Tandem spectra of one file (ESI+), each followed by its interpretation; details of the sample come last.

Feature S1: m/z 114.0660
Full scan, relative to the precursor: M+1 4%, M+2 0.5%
114.0667 999 C4H8N3O+ precursor
104.0822 24
86.0715 109 C3H8N3+ loss of CO
72.0447 22 C3H6NO+ loss of CH2N2
Annotation?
[M+H]+ of C4H7N3O, probably Creatinine, CN1CC(=O)NC1=N. Confidence 0.71. Eluted at 517 s. Collision energy 53.
Ranked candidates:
- 71% Creatinine, CN1CC(=O)NC1=N as [M+H]+
- 5% Creatine, CN(CC(=O)O)C(=N)N as [M+H-H2O]+
- 24% something else

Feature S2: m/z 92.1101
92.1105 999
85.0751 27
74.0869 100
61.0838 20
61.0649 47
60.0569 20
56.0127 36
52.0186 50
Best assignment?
No formula scored well. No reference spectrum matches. Eluted at 517 s. Collision energy 53.

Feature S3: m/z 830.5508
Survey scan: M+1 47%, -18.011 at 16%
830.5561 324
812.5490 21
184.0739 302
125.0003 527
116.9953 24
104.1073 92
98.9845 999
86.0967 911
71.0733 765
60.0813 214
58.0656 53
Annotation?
No formula scored well. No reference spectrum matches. Eluted at 518 s. Collision energy 53.

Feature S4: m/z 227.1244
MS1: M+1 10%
175.7555 22
114.0666 999 C4H8N3O+
86.0715 29
79.4894 22
78.5466 21
Best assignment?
Composition C8H15N6O2+; not identified further. This scan alone may not settle the call. Confidence 0.97. Eluted at 518 s. Collision energy 53.

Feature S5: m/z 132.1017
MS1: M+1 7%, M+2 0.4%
132.1020 21 C6H14NO2+ precursor
86.0967 999 C5H12N+ loss of CH2O2
What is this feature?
Likely formula C6H13NO2 ([M+H]+, ion C6H14NO2+). Likely class: Carboxylic acids and derivatives. Confidence 0.77. Eluted at 520 s. Collision energy 53.
Ranked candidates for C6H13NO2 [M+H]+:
- 27% Isoleucine, CCC(C)C(N)C(=O)O
- 6% Leucine, CC(C)CC(N)C(=O)O
- 67% something else

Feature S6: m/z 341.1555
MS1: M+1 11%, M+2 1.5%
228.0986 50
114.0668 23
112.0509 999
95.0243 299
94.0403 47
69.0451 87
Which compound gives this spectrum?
No formula scored well. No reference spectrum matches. Eluted at 520 s. Collision energy 53.

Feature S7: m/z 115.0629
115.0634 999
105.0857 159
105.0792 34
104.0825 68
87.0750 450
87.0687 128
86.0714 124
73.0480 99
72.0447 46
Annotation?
No formula scored well. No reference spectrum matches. The spectrum may be mixed. Eluted at 520 s. Collision energy 53.

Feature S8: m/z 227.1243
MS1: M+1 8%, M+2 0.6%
115.0703 118
115.0628 26
114.0666 131 C4H8N3O+
112.0509 999 C4H6N3O+
95.0243 353 C4H3N2O+
94.0403 48 C4H4N3+
69.0451 116 C3H5N2+
68.0134 26
67.0294 39
Identity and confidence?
Composition C8H15N6O2+; not identified further. This scan alone may not settle the call. Confidence 0.96. Eluted at 521 s. Collision energy 53.
Ranked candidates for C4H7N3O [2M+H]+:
- 30% Creatinine, CN1CC(=O)NC1=N
- 3% Cc1[nH]c(N)nc1O (in silico)
- 67% something else

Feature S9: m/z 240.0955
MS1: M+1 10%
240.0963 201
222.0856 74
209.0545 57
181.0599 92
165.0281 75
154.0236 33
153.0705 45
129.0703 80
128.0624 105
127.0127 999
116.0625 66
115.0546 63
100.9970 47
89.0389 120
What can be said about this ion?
Composition C13H17ClNO+; not identified further. The selected precursor is its M+2 isotope peak. Eluted at 521 s. Collision energy 53.

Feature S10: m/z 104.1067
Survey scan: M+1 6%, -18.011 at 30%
104.1073 999 C5H14NO+ precursor
60.0813 417 C3H10N+ loss of C2H4O
59.0734 27
58.0656 114 C3H8N+ loss of C2H6O
Which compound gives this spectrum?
Tentatively Choline, C[N+](C)(C)CCO or a related isomer (C5H14NO, [M]+). Likely class: Organonitrogen compounds. Confidence 0.62. Eluted at 523 s. Collision energy 53.
Ranked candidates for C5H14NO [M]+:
- 47% Choline, C[N+](C)(C)CCO
- 53% something else

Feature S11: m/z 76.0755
76.0759 251 C3H10NO+ precursor
59.0734 612
58.0656 999 C3H8N+ loss of H2O
Which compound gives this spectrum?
[M+H]+ of C3H9NO, probably Trimethylamine N-oxide, C[N+](C)(C)[O-]. Confidence 0.90. Eluted at 523 s. Collision energy 53.
Ranked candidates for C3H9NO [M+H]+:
- 90% Trimethylamine N-oxide, C[N+](C)(C)[O-]
- 10% something else

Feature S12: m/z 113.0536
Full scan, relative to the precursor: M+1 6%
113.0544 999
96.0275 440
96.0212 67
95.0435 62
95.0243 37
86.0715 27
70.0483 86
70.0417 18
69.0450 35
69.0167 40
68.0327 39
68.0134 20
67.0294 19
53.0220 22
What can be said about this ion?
Composition C4H6N3O+; not identified further. The selected precursor is its M+1 isotope peak. Eluted at 523 s. Collision energy 53.

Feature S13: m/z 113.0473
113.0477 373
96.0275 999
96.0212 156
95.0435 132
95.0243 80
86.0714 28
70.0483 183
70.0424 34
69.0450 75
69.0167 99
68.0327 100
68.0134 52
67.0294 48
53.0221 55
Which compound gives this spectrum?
No formula scored well. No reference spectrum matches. The spectrum may be mixed. Eluted at 524 s. Collision energy 53.

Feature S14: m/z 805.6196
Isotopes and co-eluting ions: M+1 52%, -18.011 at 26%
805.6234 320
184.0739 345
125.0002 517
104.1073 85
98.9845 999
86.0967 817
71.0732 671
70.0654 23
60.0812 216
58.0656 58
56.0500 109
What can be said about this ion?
No formula scored well. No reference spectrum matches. Eluted at 524 s. Collision energy 53.

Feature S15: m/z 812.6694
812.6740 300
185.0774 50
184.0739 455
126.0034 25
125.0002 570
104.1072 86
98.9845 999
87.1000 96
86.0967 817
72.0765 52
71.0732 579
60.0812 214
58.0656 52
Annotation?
No formula scored well. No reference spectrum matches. Eluted at 527 s. Collision energy 53.

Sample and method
Source: Rattus norvegicus
Acquired on: Thermo Q Exactive Orbitrap
Material: serum
Health: control (group housed)
Dose: 15 mg/kg/day
Time: 3 weeks treatment
Treatment: fluoxetine
This injection: group: Control
Data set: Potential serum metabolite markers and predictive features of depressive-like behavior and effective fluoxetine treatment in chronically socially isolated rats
